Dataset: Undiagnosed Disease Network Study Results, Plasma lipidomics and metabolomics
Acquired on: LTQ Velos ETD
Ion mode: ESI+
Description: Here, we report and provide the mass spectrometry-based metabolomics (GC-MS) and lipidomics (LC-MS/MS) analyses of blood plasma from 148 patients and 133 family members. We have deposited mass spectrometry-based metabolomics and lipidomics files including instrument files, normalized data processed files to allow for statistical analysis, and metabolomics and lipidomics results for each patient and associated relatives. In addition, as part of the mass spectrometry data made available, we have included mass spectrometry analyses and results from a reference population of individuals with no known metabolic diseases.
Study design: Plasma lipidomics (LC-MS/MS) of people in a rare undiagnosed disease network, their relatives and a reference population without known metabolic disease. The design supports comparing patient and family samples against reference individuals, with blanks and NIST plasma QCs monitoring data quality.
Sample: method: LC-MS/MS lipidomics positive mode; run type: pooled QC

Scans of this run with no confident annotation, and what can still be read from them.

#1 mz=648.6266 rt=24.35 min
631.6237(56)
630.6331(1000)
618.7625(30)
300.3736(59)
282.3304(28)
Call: Tentative composition C42H82NO3+. Much of the strong signal is not assigned to this ion.

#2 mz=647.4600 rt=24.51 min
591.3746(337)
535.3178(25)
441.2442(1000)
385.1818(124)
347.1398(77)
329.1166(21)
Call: Tentative composition C42H64O3P+. This scan alone may not settle the call.

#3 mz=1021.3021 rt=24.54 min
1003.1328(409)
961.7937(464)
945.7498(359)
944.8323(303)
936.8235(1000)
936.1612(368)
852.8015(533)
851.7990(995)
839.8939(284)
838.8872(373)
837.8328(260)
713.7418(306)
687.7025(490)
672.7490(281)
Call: Tentative composition C47H54N2NaO22+. This ion alone may not settle the call. Much of the strong signal is not assigned to this ion.

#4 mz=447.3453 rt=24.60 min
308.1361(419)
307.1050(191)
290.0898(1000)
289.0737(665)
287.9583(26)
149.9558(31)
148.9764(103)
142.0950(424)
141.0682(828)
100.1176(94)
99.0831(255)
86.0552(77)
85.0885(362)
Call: Tentative composition C28H47O4+. This scan alone may not settle the call. Much of the strong signal is not assigned to this ion.

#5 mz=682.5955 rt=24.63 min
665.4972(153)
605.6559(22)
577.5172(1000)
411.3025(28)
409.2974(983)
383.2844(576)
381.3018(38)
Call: The ion is C41H80NO6+. This scan alone may not settle the call. Much of the strong signal is not assigned to this ion.

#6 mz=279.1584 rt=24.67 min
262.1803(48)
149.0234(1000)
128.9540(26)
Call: Likely formula C16H22O4 ([M+H]+, ion C16H23O4+). Class: Benzene and substituted derivatives. (p = 0.98).
Structure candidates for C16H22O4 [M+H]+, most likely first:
  Dibutyl phthalate, CCCCOC(=O)c1ccccc1C(=O)OCCCC: 30%
  Diisobutyl phthalate, CC(C)COC(=O)c1ccccc1C(=O)OCC(C)C: 11%
  MEHP, CCCCC(CC)COC(=O)c1ccccc1C(=O)O: 7%
  Octyl hydrogen phthalate, CCCCCCCCOC(=O)c1ccccc1C(=O)O: 5%
  something else: 47%
Peak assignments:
  149.0234 C8H5O3+

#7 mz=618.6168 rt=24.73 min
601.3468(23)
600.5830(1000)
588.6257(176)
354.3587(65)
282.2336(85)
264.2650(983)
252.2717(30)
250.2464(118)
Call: Likely the lipid Cer 41:1;O2 (C41H81NO3, [M+H-H2O]+).

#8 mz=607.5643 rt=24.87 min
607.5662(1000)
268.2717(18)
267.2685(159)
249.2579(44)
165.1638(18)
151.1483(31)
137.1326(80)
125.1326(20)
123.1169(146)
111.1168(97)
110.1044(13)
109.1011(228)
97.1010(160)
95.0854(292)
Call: The ion is C39H75O4+. Class: Glycerolipids. (p = 1.00).
Peak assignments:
  95.0854 C7H11+
  97.1010 C7H13+
  109.1011 C8H13+
  111.1168 C8H15+
  123.1169 C9H15+
  125.1326 C9H17+
  137.1326 C10H17+
  151.1483 C11H19+
  165.1638 C12H21+
  249.2579 C18H33+
  267.2685 C18H35O+
  607.5662 C39H75O4+ precursor

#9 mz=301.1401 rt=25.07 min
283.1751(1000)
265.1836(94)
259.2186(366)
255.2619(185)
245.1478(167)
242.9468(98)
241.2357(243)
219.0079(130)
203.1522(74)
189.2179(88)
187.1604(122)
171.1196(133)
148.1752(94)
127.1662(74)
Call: Tentative composition C16H22NaO4+. This scan alone may not settle the call.

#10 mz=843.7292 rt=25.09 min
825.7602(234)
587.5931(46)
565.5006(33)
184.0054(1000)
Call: Tentative composition C49H100N2O6P+. This scan alone may not settle the call.

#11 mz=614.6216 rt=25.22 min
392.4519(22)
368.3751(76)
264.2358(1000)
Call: The ion is C42H80NO+. This scan alone may not settle the call. Much of the strong signal is not assigned to this ion.

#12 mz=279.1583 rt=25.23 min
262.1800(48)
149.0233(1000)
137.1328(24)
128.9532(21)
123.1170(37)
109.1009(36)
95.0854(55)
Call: Likely formula C16H22O4 ([M+H]+, ion C16H23O4+). Class: Benzene and substituted derivatives. (p = 0.97).
Structure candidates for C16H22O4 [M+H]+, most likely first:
  Dibutyl phthalate, CCCCOC(=O)c1ccccc1C(=O)OCCCC: 30%
  Diisobutyl phthalate, CC(C)COC(=O)c1ccccc1C(=O)OCC(C)C: 11%
  MEHP, CCCCC(CC)COC(=O)c1ccccc1C(=O)O: 7%
  Octyl hydrogen phthalate, CCCCCCCCOC(=O)c1ccccc1C(=O)O: 5%
  something else: 47%
Peak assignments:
  95.0854 C7H11+
  149.0233 C8H5O3+

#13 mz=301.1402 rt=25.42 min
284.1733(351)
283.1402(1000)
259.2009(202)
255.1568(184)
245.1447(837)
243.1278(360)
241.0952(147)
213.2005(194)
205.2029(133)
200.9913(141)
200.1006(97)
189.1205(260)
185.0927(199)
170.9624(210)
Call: Tentative composition C16H22NaO4+. This scan alone may not settle the call.

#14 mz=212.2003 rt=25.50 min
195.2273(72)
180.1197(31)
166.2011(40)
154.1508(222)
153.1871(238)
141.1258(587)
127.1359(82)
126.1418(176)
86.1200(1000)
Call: Tentative composition C13H26NO+. Much of the strong signal is not assigned to this ion.

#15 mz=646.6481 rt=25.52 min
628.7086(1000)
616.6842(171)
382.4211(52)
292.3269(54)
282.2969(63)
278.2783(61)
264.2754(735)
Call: The ion is C43H84NO2+. This scan alone may not settle the call. Much of the strong signal is not assigned to this ion.

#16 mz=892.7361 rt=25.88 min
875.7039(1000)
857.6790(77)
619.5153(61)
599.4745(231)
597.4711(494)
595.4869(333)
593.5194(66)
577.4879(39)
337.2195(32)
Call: Tentative composition C57H98NO6+. This scan alone may not settle the call.

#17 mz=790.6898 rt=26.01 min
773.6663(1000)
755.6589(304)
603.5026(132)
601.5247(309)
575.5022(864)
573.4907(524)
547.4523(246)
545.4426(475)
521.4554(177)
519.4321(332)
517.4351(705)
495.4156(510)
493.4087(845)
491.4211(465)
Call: The ion is C49H92NO6+. Class: Glycerolipids. This scan alone may not settle the call. (p = 0.98).
Peak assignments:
  521.4554 C33H61O4+
  545.4426 C34H59NO4+•
  573.4907 C37H65O4+
  575.5022 C37H67O4+
  773.6663 C49H89O6+ (NH3 lost)

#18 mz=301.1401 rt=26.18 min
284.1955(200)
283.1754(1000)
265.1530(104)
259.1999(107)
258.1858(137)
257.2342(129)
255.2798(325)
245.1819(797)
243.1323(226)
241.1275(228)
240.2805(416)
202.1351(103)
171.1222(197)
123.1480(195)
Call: Tentative composition C16H22NaO4+. This scan alone may not settle the call.

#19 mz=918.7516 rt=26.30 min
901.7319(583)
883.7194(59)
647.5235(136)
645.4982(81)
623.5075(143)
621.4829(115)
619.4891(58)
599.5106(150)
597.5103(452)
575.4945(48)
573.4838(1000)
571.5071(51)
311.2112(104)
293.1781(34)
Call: The ion is C59H100NO6+.

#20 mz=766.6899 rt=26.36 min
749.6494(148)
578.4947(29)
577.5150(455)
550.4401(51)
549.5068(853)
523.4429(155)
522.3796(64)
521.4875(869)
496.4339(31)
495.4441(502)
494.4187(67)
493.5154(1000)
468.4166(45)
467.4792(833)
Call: Tentative composition C47H92NO6+.

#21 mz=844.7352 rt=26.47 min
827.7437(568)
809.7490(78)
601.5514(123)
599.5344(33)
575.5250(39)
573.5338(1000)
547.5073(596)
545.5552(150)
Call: Tentative composition C53H98NO6+. This scan alone may not settle the call. (p = 0.84).
Peak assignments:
  547.5073 C36H67O3+

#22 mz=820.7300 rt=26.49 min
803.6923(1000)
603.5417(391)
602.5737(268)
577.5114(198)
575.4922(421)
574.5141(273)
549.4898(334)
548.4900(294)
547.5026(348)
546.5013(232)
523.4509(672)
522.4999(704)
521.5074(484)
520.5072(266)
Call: Tentative composition C51H96NO6+. The selected precursor is its M+2 isotope peak. (p = 0.70)

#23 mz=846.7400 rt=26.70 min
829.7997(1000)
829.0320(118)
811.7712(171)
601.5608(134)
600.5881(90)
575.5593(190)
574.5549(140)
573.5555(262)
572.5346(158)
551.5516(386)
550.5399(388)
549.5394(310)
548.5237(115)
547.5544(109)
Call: Tentative composition C53H98NO6+. The selected precursor is its M+2 isotope peak.

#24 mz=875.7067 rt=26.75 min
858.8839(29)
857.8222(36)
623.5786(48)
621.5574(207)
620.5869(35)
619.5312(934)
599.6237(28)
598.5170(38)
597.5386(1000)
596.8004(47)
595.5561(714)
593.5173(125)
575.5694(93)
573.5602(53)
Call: Likely formula C55H96O6 ([M+Na]+, ion C55H96NaO6+). Class: Glycerolipids. This scan alone may not settle the call. (p = 0.91).
Peak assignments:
  619.5312 C39H71O5+
  623.5786 C43H75O2+

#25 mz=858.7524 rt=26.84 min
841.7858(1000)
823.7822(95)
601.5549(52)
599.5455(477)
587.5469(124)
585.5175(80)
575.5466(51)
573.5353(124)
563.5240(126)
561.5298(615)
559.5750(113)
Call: Tentative composition C54H100NO6+.

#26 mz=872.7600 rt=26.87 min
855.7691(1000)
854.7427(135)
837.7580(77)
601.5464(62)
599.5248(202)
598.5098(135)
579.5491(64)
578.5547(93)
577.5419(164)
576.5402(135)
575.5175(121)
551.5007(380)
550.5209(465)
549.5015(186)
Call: Tentative composition C55H100NO6+. The selected precursor is its M+2 isotope peak.

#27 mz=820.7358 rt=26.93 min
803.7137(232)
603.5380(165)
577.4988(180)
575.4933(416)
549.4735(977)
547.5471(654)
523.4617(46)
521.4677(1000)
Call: Tentative composition C51H98NO6+. Class: Glycerolipids. (p = 0.81).
Peak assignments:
  547.5471 C37H71O2+
  549.4735 C34H63NO4+•
  575.4933 C36H65NO4+•
  803.7137 C51H95O6+ (NH3 lost)

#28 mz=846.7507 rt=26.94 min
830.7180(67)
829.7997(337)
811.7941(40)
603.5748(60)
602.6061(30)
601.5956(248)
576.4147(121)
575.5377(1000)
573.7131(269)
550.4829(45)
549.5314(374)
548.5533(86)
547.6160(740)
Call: Tentative composition C53H100NO6+. (p = 0.56).
Peak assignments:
  547.6160 C39H79+
  550.4829 C34H64NO4+
  575.5377 C38H71O3+

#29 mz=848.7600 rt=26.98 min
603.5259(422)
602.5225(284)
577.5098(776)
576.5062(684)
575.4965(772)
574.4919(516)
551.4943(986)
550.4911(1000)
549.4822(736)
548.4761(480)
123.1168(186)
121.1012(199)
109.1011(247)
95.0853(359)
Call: Tentative composition C53H100NO6+. The selected precursor is its M+2 isotope peak.
